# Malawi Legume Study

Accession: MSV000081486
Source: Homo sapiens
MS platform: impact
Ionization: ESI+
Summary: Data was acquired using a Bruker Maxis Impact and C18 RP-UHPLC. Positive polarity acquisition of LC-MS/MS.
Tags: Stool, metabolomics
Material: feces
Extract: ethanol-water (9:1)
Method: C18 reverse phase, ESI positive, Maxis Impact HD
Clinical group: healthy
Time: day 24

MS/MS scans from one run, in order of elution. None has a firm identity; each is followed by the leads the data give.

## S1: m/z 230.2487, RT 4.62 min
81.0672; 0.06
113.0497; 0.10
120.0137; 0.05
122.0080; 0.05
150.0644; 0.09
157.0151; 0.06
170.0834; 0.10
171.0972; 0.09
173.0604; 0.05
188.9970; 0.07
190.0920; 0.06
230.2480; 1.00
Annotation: Tentative composition C14H32NO+.

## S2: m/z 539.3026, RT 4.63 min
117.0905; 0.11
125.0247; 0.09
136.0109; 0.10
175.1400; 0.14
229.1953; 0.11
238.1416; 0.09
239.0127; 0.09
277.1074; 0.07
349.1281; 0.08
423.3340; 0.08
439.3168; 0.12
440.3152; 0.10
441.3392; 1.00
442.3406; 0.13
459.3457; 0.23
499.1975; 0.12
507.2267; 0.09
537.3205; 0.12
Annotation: Tentative composition C27H48NaO7S+. Much of the strong signal is not assigned to this ion.

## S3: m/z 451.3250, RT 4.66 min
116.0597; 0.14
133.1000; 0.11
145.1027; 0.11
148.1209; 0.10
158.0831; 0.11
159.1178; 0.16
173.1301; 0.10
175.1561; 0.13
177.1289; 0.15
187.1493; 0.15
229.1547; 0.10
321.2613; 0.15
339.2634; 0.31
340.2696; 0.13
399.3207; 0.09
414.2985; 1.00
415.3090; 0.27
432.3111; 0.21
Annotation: [M+H]+ of C26H43NO5; probably Glycoursodeoxycholic acid, CC(CCC(=O)NCC(=O)O)C1CCC2C3C(O)CC4CC(O)CCC4(C)C3CCC12C or a near isomer. Likely class: Steroids and steroid derivatives. What was isolated is the M+1 isotope of that ion.

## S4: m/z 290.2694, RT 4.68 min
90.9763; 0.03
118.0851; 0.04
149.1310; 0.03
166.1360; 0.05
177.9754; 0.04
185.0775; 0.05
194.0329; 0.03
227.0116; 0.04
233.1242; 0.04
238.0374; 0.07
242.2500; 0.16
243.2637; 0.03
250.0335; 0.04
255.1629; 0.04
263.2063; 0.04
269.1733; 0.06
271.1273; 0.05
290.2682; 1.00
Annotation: Tentative composition C16H36NO3+. This scan alone may not settle the call.

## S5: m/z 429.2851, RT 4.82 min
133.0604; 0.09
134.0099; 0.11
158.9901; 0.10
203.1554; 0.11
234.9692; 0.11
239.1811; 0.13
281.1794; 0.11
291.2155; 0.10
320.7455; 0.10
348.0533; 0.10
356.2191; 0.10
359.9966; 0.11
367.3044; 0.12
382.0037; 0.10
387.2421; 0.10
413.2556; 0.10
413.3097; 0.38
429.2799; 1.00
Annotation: No formula scored well. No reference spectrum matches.

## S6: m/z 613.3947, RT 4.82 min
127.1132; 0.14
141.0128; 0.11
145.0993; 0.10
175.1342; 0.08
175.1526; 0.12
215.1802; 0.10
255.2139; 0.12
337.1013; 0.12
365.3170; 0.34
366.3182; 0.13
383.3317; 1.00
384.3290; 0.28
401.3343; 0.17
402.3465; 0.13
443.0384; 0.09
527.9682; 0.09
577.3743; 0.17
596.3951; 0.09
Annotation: C33H57O10+; most likely C33H56O10 as [M+H]+. No structure assigned.

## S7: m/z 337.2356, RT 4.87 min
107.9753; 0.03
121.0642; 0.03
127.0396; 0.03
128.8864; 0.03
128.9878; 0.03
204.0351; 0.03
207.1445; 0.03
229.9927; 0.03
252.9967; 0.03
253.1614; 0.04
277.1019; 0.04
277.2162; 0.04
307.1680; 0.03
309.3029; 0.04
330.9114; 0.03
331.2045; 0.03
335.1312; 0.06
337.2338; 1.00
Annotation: Tentative composition C20H33O4+. This scan alone may not settle the call.

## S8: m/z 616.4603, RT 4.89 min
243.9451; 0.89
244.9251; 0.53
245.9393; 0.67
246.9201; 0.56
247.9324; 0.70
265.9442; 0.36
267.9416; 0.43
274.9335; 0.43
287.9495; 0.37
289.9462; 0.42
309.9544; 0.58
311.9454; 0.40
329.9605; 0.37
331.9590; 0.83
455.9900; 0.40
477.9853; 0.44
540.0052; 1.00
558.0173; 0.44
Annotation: Tentative composition C30H66NO11+. This scan alone may not settle the call. Much of the strong signal is not assigned to this ion.
